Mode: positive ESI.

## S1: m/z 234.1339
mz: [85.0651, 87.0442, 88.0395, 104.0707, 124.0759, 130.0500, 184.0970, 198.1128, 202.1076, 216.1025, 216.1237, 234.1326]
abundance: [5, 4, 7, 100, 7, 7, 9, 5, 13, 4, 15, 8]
assignment: ["C5H9O+", "C4H7O2+", "C3H6NO2+", "C4H10NO2+", "C7H10NO+", "C5H8NO3+", "C9H14NO3+", "C10H16NO3+", "C9H16NO4+", null, "C10H18NO4+", "C10H20NO5+ (precursor)"]
Annotation: [M+H]+ of C10H19NO5; best candidate, uncertain: Methyl pantothenate, COC(=O)CCNC(=O)C(O)C(C)(C)CO. Likely class: Carboxylic acids and derivatives. Estimated probability 0.63. RT 182 s.
Possible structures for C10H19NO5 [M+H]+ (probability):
- 63% Methyl pantothenate, COC(=O)CCNC(=O)C(O)C(C)(C)CO
- 37% none of these

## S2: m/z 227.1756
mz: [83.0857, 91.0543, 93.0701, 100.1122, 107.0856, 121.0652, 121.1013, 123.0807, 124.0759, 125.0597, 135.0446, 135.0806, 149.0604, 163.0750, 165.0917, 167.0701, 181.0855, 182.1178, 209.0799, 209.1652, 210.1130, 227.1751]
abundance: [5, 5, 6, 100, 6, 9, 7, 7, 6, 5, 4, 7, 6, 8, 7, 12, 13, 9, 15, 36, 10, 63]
assignment: ["C6H11+", "C7H7+", "C7H9+", "C6H14N+", "C8H11+", "C8H9O+", "C9H13+", "C8H11O+", "C7H10NO+", "C7H9O2+", null, "C9H11O+", null, null, null, null, null, "C10H16NO2+", null, "C12H21N2O+", null, "C12H23N2O2+ (precursor)"]
Annotation: Tentative composition C12H23N2O2+. Estimated probability 0.83. RT 173 s.

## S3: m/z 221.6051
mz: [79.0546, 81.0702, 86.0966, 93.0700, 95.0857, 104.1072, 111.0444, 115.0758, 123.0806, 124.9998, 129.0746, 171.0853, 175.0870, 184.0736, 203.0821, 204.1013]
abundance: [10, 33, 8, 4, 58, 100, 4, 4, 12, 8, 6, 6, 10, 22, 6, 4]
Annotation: No confident formula. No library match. RT 80 s.

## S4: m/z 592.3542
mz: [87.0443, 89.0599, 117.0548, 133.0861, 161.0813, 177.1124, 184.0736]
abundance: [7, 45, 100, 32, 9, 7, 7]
assignment: ["C4H7O2+", "C4H9O2+ (piece *CCOCCO)", "C5H9O3+", "C6H13O3+ (piece *CCOCCOCCO)", "C7H13O4+", "C8H17O4+ (piece *CCOCCOCCOCCO)", null]
Annotation: Likely COC(=O)COCCOCCOCCOCCOCCOCCOCCOCCOCCOCCOCCO (C25H50O14, [M+NH4]+). Likely class: Carboxylic acids and derivatives. Estimated probability 0.73. RT 299 s.
Possible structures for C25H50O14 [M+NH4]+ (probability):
- 73% COC(=O)COCCOCCOCCOCCOCCOCCOCCOCCOCCOCCOCCO
- 27% none of these

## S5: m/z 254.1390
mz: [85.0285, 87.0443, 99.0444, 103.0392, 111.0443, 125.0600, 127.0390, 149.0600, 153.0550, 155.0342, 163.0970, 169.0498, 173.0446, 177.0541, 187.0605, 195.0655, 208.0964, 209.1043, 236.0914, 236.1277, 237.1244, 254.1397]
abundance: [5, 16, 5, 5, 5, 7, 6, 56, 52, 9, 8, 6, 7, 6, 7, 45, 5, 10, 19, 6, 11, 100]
assignment: ["C4H5O2+", "C4H7O2+", "C5H7O2+", "C4H7O3+", "C6H7O2+", "C7H9O2+", "C6H7O3+", "C9H9O2+", "C8H9O3+", "C7H7O4+", "C7H15O4+", "C8H9O4+", null, "C10H9O3+", null, "C10H11O4+", "C11H14NO3+", "C11H15NO3+•", null, "C13H18NO3+", null, "C13H20NO4+ (precursor)"]
Annotation: Ion C13H20NO4+, likely [M+H]+ of C13H19NO4; structure open. Estimated probability 0.76. RT 109 s.

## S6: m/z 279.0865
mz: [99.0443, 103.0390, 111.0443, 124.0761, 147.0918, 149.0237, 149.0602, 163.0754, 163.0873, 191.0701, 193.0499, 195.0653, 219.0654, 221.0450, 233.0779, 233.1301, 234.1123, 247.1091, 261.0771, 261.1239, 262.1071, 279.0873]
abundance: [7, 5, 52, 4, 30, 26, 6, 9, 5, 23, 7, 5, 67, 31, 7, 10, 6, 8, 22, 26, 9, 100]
assignment: ["C5H7O2+", "C4H7O3+", "C6H7O2+", null, null, "C8H5O3+", "C9H9O2+", "C10H11O2+", null, "C11H11O3+", "C10H9O4+", "C10H11O4+", "C12H11O4+", "C11H9O5+", null, null, null, null, "C14H13O5+", null, null, "C14H15O6+ (precursor)"]
Annotation: Tentative composition C14H15O6+. Estimated probability 0.75. RT 166 s.

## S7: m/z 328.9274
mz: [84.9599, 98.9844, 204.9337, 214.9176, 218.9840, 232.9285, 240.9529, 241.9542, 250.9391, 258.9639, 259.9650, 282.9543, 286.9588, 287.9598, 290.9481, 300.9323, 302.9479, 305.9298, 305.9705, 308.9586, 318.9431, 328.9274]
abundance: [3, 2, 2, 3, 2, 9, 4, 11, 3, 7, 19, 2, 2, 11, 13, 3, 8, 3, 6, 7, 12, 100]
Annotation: Reads as inorganic or metal-containing ion. Estimated probability 0.80. RT 35 s.

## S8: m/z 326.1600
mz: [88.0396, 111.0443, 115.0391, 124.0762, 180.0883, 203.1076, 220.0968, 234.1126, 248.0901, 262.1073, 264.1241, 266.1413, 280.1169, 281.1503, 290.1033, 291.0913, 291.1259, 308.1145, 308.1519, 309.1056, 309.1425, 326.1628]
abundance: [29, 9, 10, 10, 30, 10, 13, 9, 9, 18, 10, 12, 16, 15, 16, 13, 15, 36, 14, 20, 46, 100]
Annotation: Fragments with one fitting formula: 124.0762 C7H10NO+, 115.0391 C5H7O3+, 111.0443 C6H7O2+, 88.0396 C3H6NO2+. No confident formula. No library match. RT 165 s.

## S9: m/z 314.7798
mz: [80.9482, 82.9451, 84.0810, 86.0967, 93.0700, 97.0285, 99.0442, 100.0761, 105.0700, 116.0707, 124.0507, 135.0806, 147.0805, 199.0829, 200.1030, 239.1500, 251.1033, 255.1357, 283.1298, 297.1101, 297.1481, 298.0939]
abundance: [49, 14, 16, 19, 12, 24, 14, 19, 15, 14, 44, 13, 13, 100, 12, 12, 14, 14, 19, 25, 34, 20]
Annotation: Fragments with one fitting formula: 105.0700 C8H9+, 100.0761 C5H10NO+, 99.0442 C5H7O2+, 97.0285 C5H5O2+, 93.0700 C7H9+, 86.0967 C5H12N+, 84.0810 C5H10N+. No confident formula. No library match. RT 40 s.

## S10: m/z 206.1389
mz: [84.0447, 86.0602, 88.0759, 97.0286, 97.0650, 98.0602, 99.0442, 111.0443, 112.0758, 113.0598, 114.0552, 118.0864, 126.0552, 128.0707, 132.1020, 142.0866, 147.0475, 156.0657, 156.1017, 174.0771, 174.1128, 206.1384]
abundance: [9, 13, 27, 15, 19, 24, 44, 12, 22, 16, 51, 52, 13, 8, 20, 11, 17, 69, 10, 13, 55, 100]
assignment: ["C4H6NO+", "C4H8NO+", "C4H10NO+", "C5H5O2+", "C6H9O+", "C5H8NO+", "C5H7O2+", "C6H7O2+", "C6H10NO+", "C6H9O2+", null, "C5H12NO2+", "C6H8NO2+", "C6H10NO2+", "C6H14NO2+", "C7H12NO2+", null, null, "C8H14NO2+", null, "C8H16NO3+", "C9H20NO4+ (precursor)"]
Annotation: Ion formula C9H20NO4+; adduct and structure open. Estimated probability 0.94. RT 61 s.

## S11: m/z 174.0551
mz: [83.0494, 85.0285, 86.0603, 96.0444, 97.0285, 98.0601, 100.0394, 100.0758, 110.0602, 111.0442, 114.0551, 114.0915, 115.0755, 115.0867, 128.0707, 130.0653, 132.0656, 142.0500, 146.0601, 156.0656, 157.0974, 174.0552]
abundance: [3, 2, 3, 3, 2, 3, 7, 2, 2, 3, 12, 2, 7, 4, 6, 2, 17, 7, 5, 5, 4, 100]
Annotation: Ion C10H8NO2+, likely [M+H]+ of C10H7NO2; structure open. RT 61 s.

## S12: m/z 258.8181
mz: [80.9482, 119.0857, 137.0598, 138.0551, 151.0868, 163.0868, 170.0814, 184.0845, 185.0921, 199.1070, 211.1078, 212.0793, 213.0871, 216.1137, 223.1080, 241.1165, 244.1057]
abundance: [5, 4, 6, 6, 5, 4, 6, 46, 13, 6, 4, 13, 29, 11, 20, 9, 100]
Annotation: Reads as inorganic or metal-containing ion. A better scan would help confirm this. Estimated probability 0.78. RT 40 s.

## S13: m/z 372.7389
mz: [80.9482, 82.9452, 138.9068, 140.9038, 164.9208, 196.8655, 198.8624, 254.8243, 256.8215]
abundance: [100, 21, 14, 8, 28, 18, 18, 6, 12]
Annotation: Reads as inorganic or metal-containing ion. Estimated probability 0.80. RT 45 s.

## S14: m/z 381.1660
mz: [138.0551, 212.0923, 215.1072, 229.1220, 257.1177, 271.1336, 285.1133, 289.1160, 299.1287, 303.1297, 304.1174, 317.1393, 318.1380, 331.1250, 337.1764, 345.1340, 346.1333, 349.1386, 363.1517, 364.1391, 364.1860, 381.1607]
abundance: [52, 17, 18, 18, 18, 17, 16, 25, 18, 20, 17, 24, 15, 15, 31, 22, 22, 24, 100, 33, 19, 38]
assignment: ["C7H8NO2+", "C10H14NO4+", "C14H15O2+", "C15H17O2+", "C16H17O3+", "C17H19O3+", "C17H17O4+", "C12H19NO7+•", null, null, "C16H18NO5+", null, null, null, "C17H25N2O5+", null, null, null, null, "C18H22NO7+", null, null]
Annotation: Ion C18H25N2O7+, likely [M+H]+ of C18H24N2O7; structure open. A better scan would help confirm this. Estimated probability 0.84. RT 297 s.

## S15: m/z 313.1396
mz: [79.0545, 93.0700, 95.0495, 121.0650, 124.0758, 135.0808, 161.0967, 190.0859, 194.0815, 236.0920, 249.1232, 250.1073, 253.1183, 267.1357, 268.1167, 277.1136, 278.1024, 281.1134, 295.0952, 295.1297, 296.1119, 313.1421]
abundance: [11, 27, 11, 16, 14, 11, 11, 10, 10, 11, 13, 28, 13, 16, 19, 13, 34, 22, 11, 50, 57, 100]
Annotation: Mass differences fit H2O to 295.1297, CH4O to 281.1134, H2O + NH3 to 278.1024, C2H4O2 to 253.1183. Fragments with one fitting formula: 135.0808 C9H11O+, 124.0758 C7H10NO+, 121.0650 C8H9O+, 95.0495 C6H7O+, 93.0700 C7H9+, 79.0545 C6H7+. No confident formula. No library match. RT 154 s.

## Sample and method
Source given for the study: Ocean Environmental Samples
MS platform: Q Exactive
This injection: method: Q Exactive
Study: 220420 EcoHABMBARI0421 EnvMetabOrbi
